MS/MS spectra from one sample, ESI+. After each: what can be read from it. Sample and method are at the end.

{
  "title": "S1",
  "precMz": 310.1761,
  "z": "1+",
  "peakList": [[70.0658,812,"C4H8N+"],[98.0605,224,"C5H8NO+"],[116.0709,246,"C5H10NO2+"],[126.0552,237,"C6H8NO2+"],[167.1180,67,"C9H15N2O+"],[195.1129,155,"C10H15N2O2+"],[213.1234,999,"C10H17N2O3+ (C5H7NO lost)"],[214.1269,136],[274.0920,57],[310.1761,341,"precursor"]]
}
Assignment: [M+H]+ of C15H23N3O4; probably Pro-Pro-Pro, O=C(O)C1CCCN1C(=O)C1CCCN1C(=O)C1CCCN1 or a near isomer. Likely class: Polypeptides. tR 23 s.
Candidates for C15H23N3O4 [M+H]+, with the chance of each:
  Pro-Pro-Pro, O=C(O)C1CCCN1C(=O)C1CCCN1C(=O)C1CCCN1, p=0.78
  something else, p=0.22

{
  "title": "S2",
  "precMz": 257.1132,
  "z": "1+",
  "peakList": [[84.0814,60,"C5H10N+"],[86.0969,51,"C5H12N+"],[97.0288,50,"C5H5O2+"],[104.1074,504,"C5H14NO+"],[108.0448,189,"C6H6NO+"],[125.0711,832,"C6H9N2O+"],[127.0504,143,"C5H7N2O2+"],[149.0232,80,"C8H5O3+"],[240.0869,349,"C11H14NO5+ (NH3 lost)"],[257.1131,999,"precursor"]]
}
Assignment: Tentatively 1-(beta-Ribofuranosyl)-1,4-dihydronicotinamide, NC(=O)C1=CN(C2OC(CO)C(O)C2O)C=CC1 (C11H16N2O5, [M+H]+). tR 24 s.
Candidates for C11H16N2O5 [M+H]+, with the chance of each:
  1-(beta-Ribofuranosyl)-1,4-dihydronicotinamide, NC(=O)C1=CN(C2OC(CO)C(O)C2O)C=CC1, p=0.52
  O=C(NC1OC(CO)C(O)C1O)C1=CN=CCC1, p=0.04
  something else, p=0.44

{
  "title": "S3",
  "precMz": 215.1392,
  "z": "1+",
  "peakList": [[70.0659,999,"C4H8N+"],[72.0815,173,"C4H10N+"],[84.0450,62,"C4H6NO+"],[86.0970,199,"C5H12N+"],[116.0709,59,"C5H10NO2+ (C5H9NO lost)"],[166.0977,53],[197.1030,68],[198.1236,96],[200.1280,89],[215.1392,155,"precursor"]]
}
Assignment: [M+H]+ of C10H18N2O3; probably H-Pro-Val-OH, CC(C)C(NC(=O)C1CCCN1)C(=O)O or a near isomer. Likely class: Carboxylic acids and derivatives. tR 24 s.
Candidates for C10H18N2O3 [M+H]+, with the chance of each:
  H-Pro-Val-OH, CC(C)C(NC(=O)C1CCCN1)C(=O)O, p=0.73
  something else, p=0.27

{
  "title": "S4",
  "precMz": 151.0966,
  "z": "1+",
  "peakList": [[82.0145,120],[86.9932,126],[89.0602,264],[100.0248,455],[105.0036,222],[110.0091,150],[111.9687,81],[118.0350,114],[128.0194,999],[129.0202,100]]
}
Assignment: Ion formula C6H15O4+; adduct and structure open. Much of the strong signal is not assigned to this ion. tR 25 s.

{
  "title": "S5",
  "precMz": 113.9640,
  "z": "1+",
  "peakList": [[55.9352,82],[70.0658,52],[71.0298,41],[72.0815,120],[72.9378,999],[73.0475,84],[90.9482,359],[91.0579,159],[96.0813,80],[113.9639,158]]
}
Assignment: Likely iron adduct ion: FeC2H4NO+. tR 25 s.

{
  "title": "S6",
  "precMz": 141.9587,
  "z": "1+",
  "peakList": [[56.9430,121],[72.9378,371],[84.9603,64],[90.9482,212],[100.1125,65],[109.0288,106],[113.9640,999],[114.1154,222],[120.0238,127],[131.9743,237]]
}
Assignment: Likely inorganic or metal-containing ion. tR 27 s.

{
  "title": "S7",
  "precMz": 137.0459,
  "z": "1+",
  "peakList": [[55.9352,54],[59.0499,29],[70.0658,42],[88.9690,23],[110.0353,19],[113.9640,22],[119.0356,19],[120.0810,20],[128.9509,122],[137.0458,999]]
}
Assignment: Likely formula C5H4N4O ([M+H]+, ion C5H5N4O+). tR 28 s.

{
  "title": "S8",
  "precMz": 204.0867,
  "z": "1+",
  "peakList": [[60.0451,358,"C2H6NO+"],[98.0605,249,"C5H8NO+"],[109.0651,370,"C7H9O+ (CH5NO4 lost)"],[128.1072,298],[128.9510,381],[140.0709,284,"C7H10NO2+ (CH2O2 + H2O lost)"],[144.0655,903,"C6H10NO3+ (C2H4O2 lost)"],[158.1177,999],[163.9401,369],[186.1125,248]]
}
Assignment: Likely formula C8H13NO5 ([M+H]+, ion C8H14NO5+). Likely class: Carboxylic acids and derivatives. tR 28 s.
Candidates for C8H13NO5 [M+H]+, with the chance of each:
  N2-Acetyl-aminoadipate, CC(=O)NC(CCCC(=O)O)C(=O)O, p=0.30
  something else, p=0.70

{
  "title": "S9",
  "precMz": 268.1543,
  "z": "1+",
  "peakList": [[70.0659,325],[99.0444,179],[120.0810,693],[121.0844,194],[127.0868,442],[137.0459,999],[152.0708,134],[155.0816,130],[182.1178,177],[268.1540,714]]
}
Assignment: Low-mass fragments fit 152.0708 C8H10NO2+, 120.0810 C8H10N+, 99.0444 C5H7O2+. Commonly read as 120.0810 (phenylalanine immonium), though other structures fit. tR 28 s.

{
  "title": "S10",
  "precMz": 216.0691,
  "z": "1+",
  "peakList": [[70.0658,172,"C4H8N+"],[72.0815,156,"C4H10N+"],[85.0290,133,"C4H5O2+"],[86.0606,304,"C4H8NO+"],[97.0653,114,"C6H9O+"],[99.0444,388,"C5H7O2+"],[138.0550,999,"C7H8NO2+ (C2H6OS lost)"],[153.0786,298,"C8H11NO2+•"],[169.0606,190],[176.9721,242]]
}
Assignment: Likely formula C9H13NO3S ([M+H]+, ion C9H14NO3S+). This scan alone may not settle the call. tR 29 s.

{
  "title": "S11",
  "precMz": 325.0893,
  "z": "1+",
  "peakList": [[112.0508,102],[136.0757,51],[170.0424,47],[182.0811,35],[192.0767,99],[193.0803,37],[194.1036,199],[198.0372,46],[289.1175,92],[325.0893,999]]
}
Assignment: Low-mass fragments fit 136.0757 C8H10NO+, 112.0508 C4H6N3O+. Commonly read as 136.0757 (tyrosine immonium), though other structures fit. tR 29 s.

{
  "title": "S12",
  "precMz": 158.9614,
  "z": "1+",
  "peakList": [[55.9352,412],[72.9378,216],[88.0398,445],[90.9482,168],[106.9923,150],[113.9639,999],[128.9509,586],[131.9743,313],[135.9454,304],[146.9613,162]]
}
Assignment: Likely inorganic or metal-containing ion. tR 29 s.

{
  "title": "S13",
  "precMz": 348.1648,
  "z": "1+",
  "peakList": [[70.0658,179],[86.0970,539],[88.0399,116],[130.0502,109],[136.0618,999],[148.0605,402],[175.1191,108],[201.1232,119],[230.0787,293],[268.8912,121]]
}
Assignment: Low-mass fragments fit 136.0618 C5H6N5+, 130.0502 C5H8NO3+, 88.0399 C3H6NO2+, 86.0970 C5H12N+, 70.0658 C4H8N+. Commonly read as 136.0618 (protonated adenine), 86.0970 (leucine or isoleucine immonium), 70.0658 (proline immonium), though other structures fit. tR 30 s.

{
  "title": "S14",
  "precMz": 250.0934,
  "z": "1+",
  "peakList": [[70.0658,42,"C4H8N+"],[86.0970,28],[136.0618,999,"C5H6N5+"],[137.0459,45,"C5H5N4O+"],[137.0650,63],[178.0540,41],[222.0437,112],[232.0827,29],[232.1543,64],[250.0935,189,"precursor"]]
}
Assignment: Ion formula C10H12N5O3+; adduct and structure open. tR 30 s.
Candidates, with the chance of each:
  Adenosine, Nc1ncnc2c1ncn2C1OC(CO)C(O)C1O as [M+H-H2O]+, p=0.30
  Nc1ncnc2c1ncn2C1OC(CO)=CC1O as [M+H]+, p=0.07
  5-(6-aminopurin-9-yl)-3-hydroxyoxolane-2-carbaldehyde, Nc1ncnc2c1ncn2C1CC(O)C(C=O)O1 as [M+H]+, p=0.05
  something else, p=0.58

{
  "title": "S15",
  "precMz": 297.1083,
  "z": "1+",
  "peakList": [[70.0658,409,"C4H8N+"],[120.0810,370,"C8H10N+"],[132.0809,223,"C9H10N+"],[136.0757,420,"C8H10NO+"],[165.0547,471,"C9H9O3+"],[166.0723,999,"C5H12NO5+"],[182.0812,439,"C9H12NO3+"],[234.1125,815],[262.1072,306],[280.1178,861]]
}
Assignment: Tentatively Aspartyltyrosine, NC(CC(=O)O)C(=O)NC(Cc1ccc(O)cc1)C(=O)O or a related isomer (C13H16N2O6, [M+H]+). Likely class: Carboxylic acids and derivatives. tR 30 s.
Candidates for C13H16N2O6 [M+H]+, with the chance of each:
  Aspartyltyrosine, NC(CC(=O)O)C(=O)NC(Cc1ccc(O)cc1)C(=O)O, p=0.57
  NC(CC(=O)NC(Cc1ccc(O)cc1)C(=O)O)C(=O)O, p=0.08
  something else, p=0.35

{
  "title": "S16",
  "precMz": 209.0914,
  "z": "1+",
  "peakList": [[94.0657,906,"C6H8N+"],[129.0184,253],[136.0757,518,"C8H10NO+ (C2H3NO2 lost)"],[146.0601,540,"C9H8NO+ (CH5NO2 lost)"],[149.0596,474,"C9H9O2+ (CH4N2O lost)"],[150.0549,285,"C8H8NO2+ (C2H5NO lost)"],[174.0549,373,"C10H8NO2+ (H2O + NH3 lost)"],[187.9167,999],[192.0655,632,"C10H10NO3+ (NH3 lost)"],[205.9273,377]]
}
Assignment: Kynurenine, Nc1ccccc1C(=O)CC(N)C(=O)O; C10H12N2O3, [M+H]+. No standard was run. Likely class: Organooxygen compounds. tR 32 s.
Candidates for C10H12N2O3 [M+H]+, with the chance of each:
  Kynurenine, Nc1ccccc1C(=O)CC(N)C(=O)O, p=0.98
  something else, p=0.02

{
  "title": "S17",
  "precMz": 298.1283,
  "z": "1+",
  "peakList": [[120.0810,435,"C8H10N+"],[131.0578,183],[132.0809,281,"C9H10N+"],[144.0808,146,"C10H10N+"],[216.1018,142,"C13H14NO2+ (CH6O4 lost)"],[234.1124,896,"C13H16NO3+ (CH2O2 + H2O lost)"],[235.1160,180],[262.1073,459,"C14H16NO4+ (2 H2O lost)"],[280.1178,999],[281.1210,193]]
}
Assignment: Likely formula C14H19NO6 ([M+H]+, ion C14H20NO6+). Likely class: Carboxylic acids and derivatives. tR 32 s.
Candidates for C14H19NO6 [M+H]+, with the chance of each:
  O=C(O)C(Cc1ccccc1)NCC1(O)OCC(O)C1O, p=0.24
  O=C(O)C(Cc1ccccc1)NCC(=O)C(O)C(O)CO, p=0.19
  something else, p=0.57

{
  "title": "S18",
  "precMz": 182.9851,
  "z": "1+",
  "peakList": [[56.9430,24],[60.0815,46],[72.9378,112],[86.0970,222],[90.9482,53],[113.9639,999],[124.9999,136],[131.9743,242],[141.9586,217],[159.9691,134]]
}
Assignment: Likely inorganic or metal-containing ion. tR 32 s.

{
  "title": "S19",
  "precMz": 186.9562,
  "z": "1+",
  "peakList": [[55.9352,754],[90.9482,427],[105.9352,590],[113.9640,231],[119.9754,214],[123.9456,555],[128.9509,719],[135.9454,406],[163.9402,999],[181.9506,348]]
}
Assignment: Likely inorganic or metal-containing ion. tR 34 s.

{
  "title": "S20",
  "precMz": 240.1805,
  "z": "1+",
  "peakList": [[89.0602,622,"C4H9O2+"],[133.0860,368],[151.0965,93,"C6H15O4+ (C4H11NO lost)"],[153.0523,97],[170.9139,84],[188.9245,90],[193.9300,175],[195.1227,999,"C8H19O5+ (C2H7N lost)"],[211.9405,112],[224.0893,145]]
}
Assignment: Tentatively 3,6,9,12-Tetraoxatetradecan-1-ol, CCOCCOCCOCCOCCO (C10H22O5, [M+NH4]+). Likely class: Organooxygen compounds. tR 34 s.
Candidates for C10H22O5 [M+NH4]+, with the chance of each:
  3,6,9,12-Tetraoxatetradecan-1-ol, CCOCCOCCOCCOCCO, p=0.59
  something else, p=0.41

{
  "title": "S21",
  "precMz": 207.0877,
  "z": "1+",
  "peakList": [[71.0498,356,"C4H7O+"],[84.9603,145],[87.0446,257,"C4H7O2+"],[103.0393,258],[137.0458,873,"C5H5N4O+ (C4H6O lost)"],[146.0600,397],[156.9747,128],[162.0914,122,"C8H10N4+•"],[184.9694,222],[207.0876,999,"precursor"]]
}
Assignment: Likely formula C9H10N4O2 ([M+H]+, ion C9H11N4O2+). tR 34 s.
Candidates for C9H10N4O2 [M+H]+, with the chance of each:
  CC(=O)CCn1cnc2c(=O)[nH]cnc21 (in silico), p=0.09
  CC(=O)CCn1cnc2nc[nH]c(=O)c21 (in silico), p=0.05
  9-(oxolan-2-yl)-1H-purin-6-one, O=c1[nH]cnc2c1ncn2C1CCCO1, p=0.04
  9-[(Z)-4-hydroxybut-2-enyl]-1H-purin-6-one, O=c1[nH]cnc2c1ncn2CC=CCO, p=0.03
  something else, p=0.79

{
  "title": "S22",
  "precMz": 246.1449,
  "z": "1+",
  "peakList": [[69.0706,204,"C5H9+"],[86.0970,999,"C5H12N+"],[87.0558,366,"C3H7N2O+"],[88.0398,372,"C3H6NO2+"],[132.1020,648,"C6H14NO2+"],[141.1022,632,"C7H13N2O+"],[166.0862,697,"C9H12NO2+ (CH8N2O2 lost)"],[187.1077,431,"C8H15N2O3+ (C2H5NO lost)"],[201.1234,567,"C9H17N2O3+ (CH3NO lost)"],[212.0917,671]]
}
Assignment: Likely formula C10H19N3O4 ([M+H]+, ion C10H20N3O4+). Likely class: Carboxylic acids and derivatives. tR 35 s.
Candidates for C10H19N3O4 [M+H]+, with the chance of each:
  Asn-Leu, CC(C)CC(NC(=O)C(N)CC(N)=O)C(=O)O, p=0.12
  Asparaginyl-Isoleucine, CCC(C)C(NC(=O)C(N)CC(N)=O)C(=O)O, p=0.04
  something else, p=0.84

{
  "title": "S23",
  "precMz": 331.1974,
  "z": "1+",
  "peakList": [[60.0451,192,"C2H6NO+"],[70.0658,176,"C4H8N+"],[86.0969,999,"C5H12N+"],[131.1179,142,"C6H15N2O+"],[149.0596,131,"C9H9O2+"],[157.0605,104,"C6H9N2O3+"],[197.1283,104,"C10H17N2O2+"],[200.1030,182,"C8H14N3O3+"],[201.0867,103,"C8H13N2O4+"],[242.1498,211,"C11H20N3O3+ (C3H7NO2 lost)"]]
}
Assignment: Likely formula C14H26N4O5 ([M+H]+, ion C14H27N4O5+). This scan alone may not settle the call. tR 35 s.

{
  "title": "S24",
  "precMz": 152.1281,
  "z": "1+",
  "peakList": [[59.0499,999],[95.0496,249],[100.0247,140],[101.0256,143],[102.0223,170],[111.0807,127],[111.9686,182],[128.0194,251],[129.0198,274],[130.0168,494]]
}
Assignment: Likely formula C6H14O3 ([M+NH4]+, ion C6H18NO3+). Much of the strong signal is not assigned to this ion. tR 36 s.

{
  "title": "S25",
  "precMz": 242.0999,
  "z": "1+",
  "peakList": [[69.0342,57,"C4H5O+"],[85.0290,48,"C4H5O2+"],[98.9846,394],[99.0445,82,"C5H7O2+"],[109.0287,288,"C6H5O2+"],[112.0372,128,"C3H7NNaO2+"],[127.0391,182,"C6H7O3+"],[155.0926,61],[224.0896,99,"C9H15NNaO4+ (H2O lost)"],[242.0998,999,"precursor"]]
}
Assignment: Likely pantothenic acid, CC(C)(CO)C(O)C(=O)NCCC(=O)O (C9H17NO5, [M+Na]+). tR 37 s.
Candidates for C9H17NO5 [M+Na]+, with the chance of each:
  pantothenic acid, CC(C)(CO)C(O)C(=O)NCCC(=O)O, p=0.79
  something else, p=0.21

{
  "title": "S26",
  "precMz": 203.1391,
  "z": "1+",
  "peakList": [[60.0452,337,"C2H6NO+"],[86.0970,794,"C5H12N+"],[109.0652,317,"C7H9O+ (C2H10N2O2 lost)"],[128.9509,389],[132.1020,999,"C6H14NO2+ (C3H5NO lost)"],[146.9614,253],[163.9402,412],[169.0860,263],[176.9718,197],[179.9906,314]]
}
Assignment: Likely formula C9H18N2O3 ([M+H]+, ion C9H19N2O3+). tR 38 s.
Candidates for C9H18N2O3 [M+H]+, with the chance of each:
  Ala-Leu, CC(C)CC(NC(=O)C(C)N)C(=O)O, p=0.23
  Ala-Ile, CCC(C)C(NC(=O)C(C)N)C(=O)O, p=0.05
  H-Beta-Ala-Leu-OH, CC(C)CC(NC(=O)CCN)C(=O)O, p=0.05
  something else, p=0.67

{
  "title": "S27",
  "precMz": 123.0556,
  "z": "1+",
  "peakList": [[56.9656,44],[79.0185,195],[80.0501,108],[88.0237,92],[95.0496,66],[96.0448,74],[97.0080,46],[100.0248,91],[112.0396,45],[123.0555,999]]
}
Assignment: Likely Nicotinamide, NC(=O)c1cccnc1 (C6H6N2O, [M+H]+). tR 38 s.

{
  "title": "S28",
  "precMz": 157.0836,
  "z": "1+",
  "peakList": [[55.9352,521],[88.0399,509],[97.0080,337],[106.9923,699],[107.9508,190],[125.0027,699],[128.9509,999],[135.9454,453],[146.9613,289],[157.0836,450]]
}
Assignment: Ion formula C6H14NaO3+; adduct and structure open. This ion alone may not settle the call. Much of the strong signal is not assigned to this ion. tR 39 s.

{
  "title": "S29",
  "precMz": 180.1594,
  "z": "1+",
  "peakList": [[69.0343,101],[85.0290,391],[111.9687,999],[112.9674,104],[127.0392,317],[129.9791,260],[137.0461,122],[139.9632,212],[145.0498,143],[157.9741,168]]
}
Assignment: Likely inorganic or metal-containing ion. This scan alone may not settle the call. tR 40 s.

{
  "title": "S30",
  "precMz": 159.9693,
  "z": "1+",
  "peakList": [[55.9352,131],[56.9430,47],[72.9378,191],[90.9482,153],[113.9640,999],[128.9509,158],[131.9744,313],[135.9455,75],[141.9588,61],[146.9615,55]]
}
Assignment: Likely inorganic or metal-containing ion. tR 40 s.

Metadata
Organism: Homo sapiens
Instrument: Q Exactive
Study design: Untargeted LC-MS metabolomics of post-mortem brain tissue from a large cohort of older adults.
Material: brain tissue
Title: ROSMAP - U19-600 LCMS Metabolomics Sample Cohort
